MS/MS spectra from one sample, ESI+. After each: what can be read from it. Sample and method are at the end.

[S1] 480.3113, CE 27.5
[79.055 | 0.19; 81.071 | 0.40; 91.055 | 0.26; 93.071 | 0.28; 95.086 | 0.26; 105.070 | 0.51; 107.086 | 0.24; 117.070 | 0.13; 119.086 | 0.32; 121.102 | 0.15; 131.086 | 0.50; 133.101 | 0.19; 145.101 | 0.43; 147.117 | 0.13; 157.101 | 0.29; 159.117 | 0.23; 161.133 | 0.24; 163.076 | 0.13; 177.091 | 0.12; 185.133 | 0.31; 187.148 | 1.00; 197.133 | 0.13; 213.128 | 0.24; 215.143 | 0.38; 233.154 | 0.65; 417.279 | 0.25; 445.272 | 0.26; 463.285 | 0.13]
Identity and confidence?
Tentative composition C30H42NO4+.
Peak assignments: 463.285 C30H39O4+ loss of NH3; 417.279 C29H37O2+ loss of CH5NO2; 233.154 C15H21O2+; 215.143 C15H19O+; 213.128 C15H17O+; 197.133 C15H17+; 187.148 C14H19+; 185.133 C14H17+; 177.091 C11H13O2+; 163.076 C10H11O2+; 161.133 C12H17+; 159.117 C12H15+; 157.101 C12H13+; 147.117 C11H15+; 145.101 C11H13+; 133.101 C10H13+; 131.086 C10H11+; 121.102 C9H13+; 119.086 C9H11+; 117.070 C9H9+; 107.086 C8H11+; 105.070 C8H9+; 95.086 C7H11+; 93.071 C7H9+; 91.055 C7H7+; 81.071 C6H9+; 79.055 C6H7+

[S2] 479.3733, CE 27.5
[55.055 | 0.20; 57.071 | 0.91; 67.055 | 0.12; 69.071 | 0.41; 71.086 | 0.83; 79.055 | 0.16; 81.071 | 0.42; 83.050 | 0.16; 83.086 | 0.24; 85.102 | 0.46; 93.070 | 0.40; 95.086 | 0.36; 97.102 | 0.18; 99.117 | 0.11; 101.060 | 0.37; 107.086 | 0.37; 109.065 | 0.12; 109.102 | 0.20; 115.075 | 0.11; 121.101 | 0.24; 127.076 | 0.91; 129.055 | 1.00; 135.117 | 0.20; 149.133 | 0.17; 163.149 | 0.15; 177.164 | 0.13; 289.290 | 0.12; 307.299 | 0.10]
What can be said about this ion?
Fragments with one fitting formula: 163.149 C12H19+, 149.133 C11H17+, 135.117 C10H15+, 129.055 C6H9O3+, 127.076 C7H11O2+, 121.101 C9H13+, 115.075 C6H11O2+, 109.102 C8H13+, 109.065 C7H9O+, 107.086 C8H11+, 101.060 C5H9O2+, 99.117 C7H15+, 97.102 C7H13+, 95.086 C7H11+, 93.070 C7H9+, 85.102 C6H13+, 83.086 C6H11+, 83.050 C5H7O+. No formula scored well. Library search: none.

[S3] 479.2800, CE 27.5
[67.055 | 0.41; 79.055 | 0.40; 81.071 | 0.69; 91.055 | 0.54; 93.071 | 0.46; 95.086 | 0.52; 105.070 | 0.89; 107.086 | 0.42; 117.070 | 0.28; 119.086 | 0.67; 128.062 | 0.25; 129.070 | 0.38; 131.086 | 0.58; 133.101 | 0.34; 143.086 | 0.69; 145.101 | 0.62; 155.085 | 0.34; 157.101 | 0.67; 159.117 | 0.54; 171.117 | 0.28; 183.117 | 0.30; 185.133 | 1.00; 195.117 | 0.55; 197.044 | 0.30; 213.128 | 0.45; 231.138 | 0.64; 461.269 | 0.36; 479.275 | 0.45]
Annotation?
Tentative composition C30H39O5+.
Peak assignments: 479.275 C30H39O5+ (precursor); 461.269 C30H37O4+ loss of H2O; 231.138 C15H19O2+; 213.128 C15H17O+; 197.044 C9H9O5+; 195.117 C15H15+; 185.133 C14H17+; 183.117 C14H15+; 171.117 C13H15+; 159.117 C12H15+; 157.101 C12H13+; 155.085 C12H11+; 145.101 C11H13+; 143.086 C11H11+; 133.101 C10H13+; 131.086 C10H11+; 129.070 C10H9+; 128.062 C10H8+•; 119.086 C9H11+; 117.070 C9H9+; 107.086 C8H11+; 105.070 C8H9+; 95.086 C7H11+; 93.071 C7H9+; 91.055 C7H7+; 81.071 C6H9+; 79.055 C6H7+; 67.055 C5H7+

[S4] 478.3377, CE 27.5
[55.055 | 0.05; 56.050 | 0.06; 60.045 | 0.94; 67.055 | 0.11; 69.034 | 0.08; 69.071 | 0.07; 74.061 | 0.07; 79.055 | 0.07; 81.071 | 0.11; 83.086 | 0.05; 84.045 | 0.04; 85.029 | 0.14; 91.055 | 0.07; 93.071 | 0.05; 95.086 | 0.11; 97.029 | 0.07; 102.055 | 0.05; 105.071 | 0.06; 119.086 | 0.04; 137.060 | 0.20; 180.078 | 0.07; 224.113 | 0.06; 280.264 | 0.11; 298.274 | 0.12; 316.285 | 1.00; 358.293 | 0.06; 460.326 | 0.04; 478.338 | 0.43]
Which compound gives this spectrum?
C24H48NO8+; most likely C24H47NO8 as [M+H]+. No structure assigned.
Peak assignments: 478.338 C24H48NO8+ (precursor); 316.285 C18H38NO3+ loss of C6H10O5; 298.274 C18H36NO2+ loss of C6H12O6; 280.264 C18H34NO+ loss of C6H14O7; 224.113 C8H18NO6+; 137.060 C8H9O2+; 119.086 C9H11+; 105.071 C8H9+; 102.055 C4H8NO2+; 97.029 C5H5O2+; 95.086 C7H11+; 93.071 C7H9+; 91.055 C7H7+; 85.029 C4H5O2+; 84.045 C4H6NO+; 83.086 C6H11+; 81.071 C6H9+; 79.055 C6H7+; 74.061 C3H8NO+; 69.071 C5H9+; 69.034 C4H5O+; 67.055 C5H7+; 60.045 C2H6NO+; 56.050 C3H6N+; 55.055 C4H7+

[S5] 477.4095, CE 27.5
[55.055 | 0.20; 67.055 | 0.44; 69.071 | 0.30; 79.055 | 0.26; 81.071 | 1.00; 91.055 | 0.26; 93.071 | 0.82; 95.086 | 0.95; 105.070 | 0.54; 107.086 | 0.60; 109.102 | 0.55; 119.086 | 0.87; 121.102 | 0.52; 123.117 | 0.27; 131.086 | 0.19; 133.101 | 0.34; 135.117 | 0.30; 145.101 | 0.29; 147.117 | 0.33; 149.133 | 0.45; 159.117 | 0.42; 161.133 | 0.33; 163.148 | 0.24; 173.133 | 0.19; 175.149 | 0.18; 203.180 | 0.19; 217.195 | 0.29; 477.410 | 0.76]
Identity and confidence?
Fragments with one fitting formula: 173.133 C13H17+, 163.148 C12H19+, 161.133 C12H17+, 159.117 C12H15+, 149.133 C11H17+, 147.117 C11H15+, 145.101 C11H13+, 135.117 C10H15+, 133.101 C10H13+, 131.086 C10H11+, 123.117 C9H15+, 121.102 C9H13+, 119.086 C9H11+, 109.102 C8H13+, 107.086 C8H11+, 105.070 C8H9+, 95.086 C7H11+, 93.071 C7H9+, 91.055 C7H7+, 79.055 C6H7+. No formula scored well. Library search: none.

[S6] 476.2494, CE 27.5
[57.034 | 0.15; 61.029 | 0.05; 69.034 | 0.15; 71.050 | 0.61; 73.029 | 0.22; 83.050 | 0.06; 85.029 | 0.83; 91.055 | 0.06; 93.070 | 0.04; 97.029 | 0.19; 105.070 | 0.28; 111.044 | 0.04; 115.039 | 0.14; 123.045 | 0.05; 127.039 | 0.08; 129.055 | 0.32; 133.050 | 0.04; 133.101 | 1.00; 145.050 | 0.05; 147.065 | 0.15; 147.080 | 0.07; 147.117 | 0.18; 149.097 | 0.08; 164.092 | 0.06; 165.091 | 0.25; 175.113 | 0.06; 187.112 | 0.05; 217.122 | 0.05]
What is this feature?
Tentatively CC(C)c1ccc(COC2OC(COC3OC(C)C(O)C(O)C3O)C(O)C(O)C2O)cc1 or a related isomer (C22H34O10, [M+NH4]+). Likely class: Prenol lipids.
Peak assignments: 217.122 C14H17O2+; 187.112 C13H15O+; 175.113 C12H15O+; 165.091 C10H13O2+; 164.092 C6H14NO4+; 149.097 C10H13O+; 147.117 C11H15+; 147.065 C6H11O4+; 145.050 C6H9O4+; 133.101 C10H13+; 133.050 C5H9O4+; 129.055 C6H9O3+; 127.039 C6H7O3+; 123.045 C7H7O2+; 115.039 C5H7O3+; 105.070 C8H9+; 97.029 C5H5O2+; 91.055 C7H7+; 85.029 C4H5O2+; 83.050 C5H7O+; 73.029 C3H5O2+; 71.050 C4H7O+; 69.034 C4H5O+; 61.029 C2H5O2+; 57.034 C3H5O+
Possible structures for C22H34O10 [M+NH4]+ (probability): CC(C)c1ccc(COC2OC(COC3OC(C)C(O)C(O)C3O)C(O)C(O)C2O)cc1, p=0.26; something else, p=0.74

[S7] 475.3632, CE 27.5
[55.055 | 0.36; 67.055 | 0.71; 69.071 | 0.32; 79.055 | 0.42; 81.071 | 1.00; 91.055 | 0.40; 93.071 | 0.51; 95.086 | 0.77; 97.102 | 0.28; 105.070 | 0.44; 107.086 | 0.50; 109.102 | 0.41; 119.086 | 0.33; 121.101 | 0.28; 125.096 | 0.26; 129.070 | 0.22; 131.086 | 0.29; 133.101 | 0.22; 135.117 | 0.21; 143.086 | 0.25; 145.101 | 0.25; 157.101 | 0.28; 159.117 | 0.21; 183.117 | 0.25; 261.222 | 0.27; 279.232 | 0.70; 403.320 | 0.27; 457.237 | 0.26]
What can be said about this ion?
Fragments with one fitting formula: 159.117 C12H15+, 157.101 C12H13+, 145.101 C11H13+, 143.086 C11H11+, 133.101 C10H13+, 131.086 C10H11+, 129.070 C10H9+, 125.096 C8H13O+, 121.101 C9H13+, 119.086 C9H11+, 109.102 C8H13+, 107.086 C8H11+, 105.070 C8H9+, 97.102 C7H13+, 95.086 C7H11+, 93.071 C7H9+, 91.055 C7H7+. No formula scored well. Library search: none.

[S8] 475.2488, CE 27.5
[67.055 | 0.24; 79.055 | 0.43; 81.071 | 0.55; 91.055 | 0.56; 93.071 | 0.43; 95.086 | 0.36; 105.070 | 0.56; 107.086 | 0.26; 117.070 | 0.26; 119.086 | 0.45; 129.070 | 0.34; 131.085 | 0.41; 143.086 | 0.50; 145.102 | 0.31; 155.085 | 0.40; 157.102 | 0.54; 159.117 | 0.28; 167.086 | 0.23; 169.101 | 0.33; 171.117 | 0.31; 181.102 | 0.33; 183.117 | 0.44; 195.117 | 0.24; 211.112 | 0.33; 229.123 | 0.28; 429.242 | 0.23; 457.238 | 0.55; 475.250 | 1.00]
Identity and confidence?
Tentative composition C30H35O5+.
Peak assignments: 475.250 C30H35O5+ (precursor); 457.238 C30H33O4+ loss of H2O; 229.123 C15H17O2+; 211.112 C15H15O+; 195.117 C15H15+; 183.117 C14H15+; 181.102 C14H13+; 171.117 C13H15+; 169.101 C13H13+; 167.086 C13H11+; 159.117 C12H15+; 157.102 C12H13+; 155.085 C12H11+; 145.102 C11H13+; 143.086 C11H11+; 131.085 C10H11+; 129.070 C10H9+; 119.086 C9H11+; 117.070 C9H9+; 107.086 C8H11+; 105.070 C8H9+; 95.086 C7H11+; 93.071 C7H9+; 91.055 C7H7+; 81.071 C6H9+; 79.055 C6H7+; 67.055 C5H7+

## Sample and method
Species named by the depositors: Laurus nobilis
Instrument: Q Exactive
Data set: Reference metabolome of Laurus nobilis, several tissues, redundant spectra removed
